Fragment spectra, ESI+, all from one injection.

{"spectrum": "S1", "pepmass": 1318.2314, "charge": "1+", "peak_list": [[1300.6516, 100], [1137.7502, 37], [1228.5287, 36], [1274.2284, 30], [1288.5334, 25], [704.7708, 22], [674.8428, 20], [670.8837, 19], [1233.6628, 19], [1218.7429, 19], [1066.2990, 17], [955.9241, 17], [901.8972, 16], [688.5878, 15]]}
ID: Best ion formula, uncertain: C84H162N2NaO6+. This ion alone may not settle the call. Some main peaks are unassigned, so the spectrum may be mixed. RT 3863 s.

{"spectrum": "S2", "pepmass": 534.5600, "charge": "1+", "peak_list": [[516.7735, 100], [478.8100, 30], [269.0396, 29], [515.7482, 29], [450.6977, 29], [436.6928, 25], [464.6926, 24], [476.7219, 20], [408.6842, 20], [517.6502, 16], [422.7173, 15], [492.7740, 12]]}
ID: Best ion formula, uncertain: C36H72NO+. A better scan would help confirm this. RT 3864 s.

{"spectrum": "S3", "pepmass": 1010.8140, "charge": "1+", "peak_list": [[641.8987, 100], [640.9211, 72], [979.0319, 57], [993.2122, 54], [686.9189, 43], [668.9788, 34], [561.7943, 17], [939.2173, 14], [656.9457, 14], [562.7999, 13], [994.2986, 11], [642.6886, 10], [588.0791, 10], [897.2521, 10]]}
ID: Best ion formula, uncertain: C66H108NO6+. Some main peaks are unassigned, so the spectrum may be mixed. RT 3865 s.

{"spectrum": "S4", "pepmass": 575.5737, "charge": "1+", "peak_list": [[252.2681, 100], [109.1011, 37, "C8H13+"], [123.1167, 33, "C9H15+"], [95.0855, 31, "C7H11+"], [137.1323, 27, "C10H17+"], [575.5716, 25, "C39H75O2+ precursor"], [253.2714, 24], [113.0596, 24, "C6H9O2+"], [151.1480, 20, "C11H19+"], [97.1011, 17, "C7H13+"], [111.1167, 15, "C8H15+"], [155.1065, 13, "C9H15O2+"], [165.1634, 10, "C12H21+"], [137.0958, 10, "C9H13O+"]]}
ID: Best ion formula, uncertain: C39H75O2+. RT 3866 s.

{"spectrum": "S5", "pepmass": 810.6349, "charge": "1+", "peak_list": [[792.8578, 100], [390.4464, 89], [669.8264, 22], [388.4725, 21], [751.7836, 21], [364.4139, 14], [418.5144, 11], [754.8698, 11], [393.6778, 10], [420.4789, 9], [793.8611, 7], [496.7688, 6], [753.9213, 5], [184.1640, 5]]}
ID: Best ion formula, uncertain: C47H89NO7P+. Some main peaks are unassigned, so the spectrum may be mixed. RT 3866 s.

{"spectrum": "S6", "pepmass": 592.6000, "peak_list": [[592.5983, 100, "C39H78NO2+ precursor"], [564.6072, 62, "C38H78NO+"], [265.2525, 11, "C18H33O+"], [295.2997, 8, "C20H39O+"], [574.5980, 6], [293.2832, 6, "C20H37O+"], [95.0856, 5, "C7H11+"], [109.1013, 5, "C8H13+"], [298.3104, 5, "C19H40NO+"], [97.1013, 4, "C7H13+"], [123.1170, 4, "C9H15+"], [97.0649, 4, "C6H9O+"], [326.3409, 3, "C21H44NO+"], [111.1170, 3, "C8H15+"]]}
ID: Ion C39H78NO2+, likely [M+H]+ of C39H77NO2; structure open. RT 3869 s.

{"spectrum": "S7", "pepmass": 656.6325, "charge": "1+", "peak_list": [[264.2685, 100, "C18H34N+"], [282.2791, 21, "C18H36NO+"], [292.2998, 16, "C20H38N+"], [252.2684, 12, "C17H34N+"], [290.2839, 10, "C20H36N+"], [656.6334, 4, "C44H82NO2+ precursor"], [638.6224, 3], [310.3103, 3], [308.2949, 2], [280.2994, 2], [95.0857, 1], [278.2842, 1], [109.1012, 1], [121.1012, 1]]}
ID: Best ion formula, uncertain: C44H82NO2+. RT 3870 s.

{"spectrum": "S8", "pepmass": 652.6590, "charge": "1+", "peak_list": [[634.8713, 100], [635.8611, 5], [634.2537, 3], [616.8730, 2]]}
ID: Best ion formula, uncertain: C42H86NO3+. Some main peaks are unassigned, so the spectrum may be mixed. RT 3871 s.

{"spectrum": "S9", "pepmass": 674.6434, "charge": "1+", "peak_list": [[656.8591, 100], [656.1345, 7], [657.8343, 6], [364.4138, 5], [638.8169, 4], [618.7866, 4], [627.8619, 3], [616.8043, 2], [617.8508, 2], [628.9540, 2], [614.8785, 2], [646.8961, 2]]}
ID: Composition C44H84NO3+; not identified further. A better scan would help confirm this. RT 3872 s.

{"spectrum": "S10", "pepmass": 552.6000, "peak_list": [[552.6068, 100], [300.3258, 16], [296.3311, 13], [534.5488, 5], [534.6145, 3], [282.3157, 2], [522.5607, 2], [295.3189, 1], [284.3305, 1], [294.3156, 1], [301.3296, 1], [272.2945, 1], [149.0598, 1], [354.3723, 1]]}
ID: Likely inorganic or metal-containing ion. A better scan would help confirm this. RT 3875 s.

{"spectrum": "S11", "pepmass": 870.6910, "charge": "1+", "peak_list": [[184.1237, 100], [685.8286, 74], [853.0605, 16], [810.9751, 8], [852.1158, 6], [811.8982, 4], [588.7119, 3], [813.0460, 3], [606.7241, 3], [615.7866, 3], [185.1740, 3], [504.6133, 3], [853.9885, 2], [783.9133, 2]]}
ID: Ion C50H97NO8P+, likely [M+H]+ of C50H96NO8P; structure open. A better scan would help confirm this. RT 3884 s.

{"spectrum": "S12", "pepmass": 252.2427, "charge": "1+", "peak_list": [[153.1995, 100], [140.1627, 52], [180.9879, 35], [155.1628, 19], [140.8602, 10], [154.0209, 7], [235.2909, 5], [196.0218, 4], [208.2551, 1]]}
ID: Composition C15H30N3+; not identified further. A better scan would help confirm this. Some main peaks are unassigned, so the spectrum may be mixed. RT 3884 s.

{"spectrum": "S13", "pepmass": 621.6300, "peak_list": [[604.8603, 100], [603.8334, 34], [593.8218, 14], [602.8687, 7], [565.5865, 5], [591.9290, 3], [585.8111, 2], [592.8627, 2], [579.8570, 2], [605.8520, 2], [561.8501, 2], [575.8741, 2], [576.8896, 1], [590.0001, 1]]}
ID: Best ion formula, uncertain: C40H81N2O2+. This ion alone may not settle the call. RT 3885 s.

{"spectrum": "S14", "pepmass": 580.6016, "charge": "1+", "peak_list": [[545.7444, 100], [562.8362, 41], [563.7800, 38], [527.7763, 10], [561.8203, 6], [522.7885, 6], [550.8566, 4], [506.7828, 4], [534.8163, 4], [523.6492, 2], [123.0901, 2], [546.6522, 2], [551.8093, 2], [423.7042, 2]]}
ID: Composition C38H78NO2+; not identified further. A better scan would help confirm this. Some main peaks are unassigned, so the spectrum may be mixed. RT 3887 s.

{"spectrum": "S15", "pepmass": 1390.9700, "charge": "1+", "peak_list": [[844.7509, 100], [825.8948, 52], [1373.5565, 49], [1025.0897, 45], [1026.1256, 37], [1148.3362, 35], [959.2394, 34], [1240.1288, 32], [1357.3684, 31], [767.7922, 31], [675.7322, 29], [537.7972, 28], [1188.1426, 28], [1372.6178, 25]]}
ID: Best ion formula, uncertain: C75H142NO17P2+. This ion alone may not settle the call. RT 3887 s.

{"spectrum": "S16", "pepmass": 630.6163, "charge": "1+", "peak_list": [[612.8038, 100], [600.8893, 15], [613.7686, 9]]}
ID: Composition C42H80NO2+; not identified further. A better scan would help confirm this. Some main peaks are unassigned, so the spectrum may be mixed. RT 3888 s.

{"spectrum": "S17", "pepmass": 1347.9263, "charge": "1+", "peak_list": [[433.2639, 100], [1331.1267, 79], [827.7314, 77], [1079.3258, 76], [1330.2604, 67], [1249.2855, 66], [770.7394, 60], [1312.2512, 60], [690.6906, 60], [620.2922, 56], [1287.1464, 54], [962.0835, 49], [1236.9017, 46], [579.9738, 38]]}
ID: Best ion formula, uncertain: C71H138NaO17P2+. Some main peaks are unassigned, so the spectrum may be mixed. RT 3888 s.

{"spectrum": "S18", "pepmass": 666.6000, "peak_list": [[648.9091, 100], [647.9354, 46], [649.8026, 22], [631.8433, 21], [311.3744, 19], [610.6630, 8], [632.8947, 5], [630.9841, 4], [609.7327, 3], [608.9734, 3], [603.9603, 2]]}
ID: Best ion formula, uncertain: C41H80NO5+. A better scan would help confirm this. RT 3889 s.

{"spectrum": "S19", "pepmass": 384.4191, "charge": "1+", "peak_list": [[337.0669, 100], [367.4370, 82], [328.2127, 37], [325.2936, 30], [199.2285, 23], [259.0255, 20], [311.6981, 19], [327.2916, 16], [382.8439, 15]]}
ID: Composition C25H54NO+; not identified further. A better scan would help confirm this. Some main peaks are unassigned, so the spectrum may be mixed. RT 3890 s.

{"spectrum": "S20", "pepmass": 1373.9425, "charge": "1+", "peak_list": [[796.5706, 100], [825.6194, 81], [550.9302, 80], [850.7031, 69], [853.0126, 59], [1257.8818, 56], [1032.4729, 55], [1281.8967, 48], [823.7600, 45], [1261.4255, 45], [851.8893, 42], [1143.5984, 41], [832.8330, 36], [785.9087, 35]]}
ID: Best ion formula, uncertain: C75H139O17P2+. This ion alone may not settle the call. Some main peaks are unassigned, so the spectrum may be mixed. RT 3890 s.

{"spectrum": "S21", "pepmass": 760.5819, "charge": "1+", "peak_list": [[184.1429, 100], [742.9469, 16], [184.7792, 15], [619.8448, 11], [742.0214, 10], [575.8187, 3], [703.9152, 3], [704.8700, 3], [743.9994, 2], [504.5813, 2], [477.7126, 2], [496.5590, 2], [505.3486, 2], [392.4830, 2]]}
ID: Best ion formula, uncertain: C42H83NO8P+. A better scan would help confirm this. Some main peaks are unassigned, so the spectrum may be mixed. RT 3894 s.

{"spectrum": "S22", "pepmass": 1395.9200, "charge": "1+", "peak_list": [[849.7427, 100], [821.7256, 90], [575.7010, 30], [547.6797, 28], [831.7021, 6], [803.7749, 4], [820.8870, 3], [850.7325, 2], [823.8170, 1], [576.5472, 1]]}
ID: Best ion formula, uncertain: C75H138NaO17P2+. A better scan would help confirm this. Some main peaks are unassigned, so the spectrum may be mixed. RT 3897 s.

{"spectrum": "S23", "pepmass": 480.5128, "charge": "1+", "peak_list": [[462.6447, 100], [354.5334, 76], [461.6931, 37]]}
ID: Best ion formula, uncertain: C32H66NO+. A better scan would help confirm this. RT 3897 s.

{"spectrum": "S24", "pepmass": 640.6589, "charge": "1+", "peak_list": [[640.6599, 100, "C41H86NO3+ precursor"], [440.4460, 73, "C28H58NO2+"], [384.3837, 45, "C24H50NO2+"], [394.4407, 24, "C27H56N+"], [454.4614, 20, "C29H60NO2+"], [352.3934, 20, "C24H50N+"], [622.6492, 16, "C41H84NO2+"], [338.3779, 16, "C23H48N+"], [398.3991, 12, "C25H52NO2+"], [296.3310, 11, "C20H42N+"], [408.4558, 10, "C28H58N+"], [468.4773, 9, "C30H62NO2+"], [412.4146, 8, "C26H54NO2+"], [370.3678, 8, "C23H48NO2+"]]}
ID: Best ion formula, uncertain: C41H86NO3+. RT 3899 s.

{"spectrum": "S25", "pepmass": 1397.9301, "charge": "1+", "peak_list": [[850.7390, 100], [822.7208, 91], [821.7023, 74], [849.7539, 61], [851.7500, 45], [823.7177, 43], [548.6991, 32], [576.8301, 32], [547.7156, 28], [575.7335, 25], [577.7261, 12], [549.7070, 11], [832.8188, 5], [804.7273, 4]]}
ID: Best ion formula, uncertain: C75H138NaO17P2+. The selected precursor is its M+2 isotope peak. RT 3902 s.

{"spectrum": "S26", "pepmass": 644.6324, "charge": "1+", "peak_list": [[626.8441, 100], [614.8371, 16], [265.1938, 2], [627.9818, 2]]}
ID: Composition C43H82NO2+; not identified further. A better scan would help confirm this. Some main peaks are unassigned, so the spectrum may be mixed. RT 3904 s.

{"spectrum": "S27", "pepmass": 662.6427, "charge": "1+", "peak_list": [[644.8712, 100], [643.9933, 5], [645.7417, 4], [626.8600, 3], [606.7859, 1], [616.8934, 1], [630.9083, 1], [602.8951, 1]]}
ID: Composition C43H84NO3+; not identified further. A better scan would help confirm this. Some main peaks are unassigned, so the spectrum may be mixed. RT 3904 s.

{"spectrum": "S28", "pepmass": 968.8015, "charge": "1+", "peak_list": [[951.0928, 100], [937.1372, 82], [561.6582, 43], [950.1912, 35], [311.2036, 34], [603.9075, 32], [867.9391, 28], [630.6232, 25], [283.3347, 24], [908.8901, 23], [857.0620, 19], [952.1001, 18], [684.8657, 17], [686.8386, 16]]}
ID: Best ion formula, uncertain: C57H111NO8P+. A better scan would help confirm this. Some main peaks are unassigned, so the spectrum may be mixed. RT 3906 s.

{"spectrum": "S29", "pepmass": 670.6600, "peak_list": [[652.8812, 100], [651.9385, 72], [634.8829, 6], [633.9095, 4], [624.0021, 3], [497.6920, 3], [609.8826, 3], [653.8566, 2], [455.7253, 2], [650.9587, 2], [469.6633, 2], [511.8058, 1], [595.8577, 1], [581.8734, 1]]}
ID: Likely inorganic or metal-containing ion. RT 3906 s.

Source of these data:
Source: Homo sapiens
Mass spectrometer: LTQ Orbitrap Velos
Study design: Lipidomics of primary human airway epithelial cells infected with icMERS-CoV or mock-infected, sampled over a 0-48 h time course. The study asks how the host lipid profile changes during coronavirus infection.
Time: 48 h
Method: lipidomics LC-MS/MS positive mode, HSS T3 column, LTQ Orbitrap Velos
Material: primary human airway epithelial cells
Treatment: icMERS-CoV infection
Dataset: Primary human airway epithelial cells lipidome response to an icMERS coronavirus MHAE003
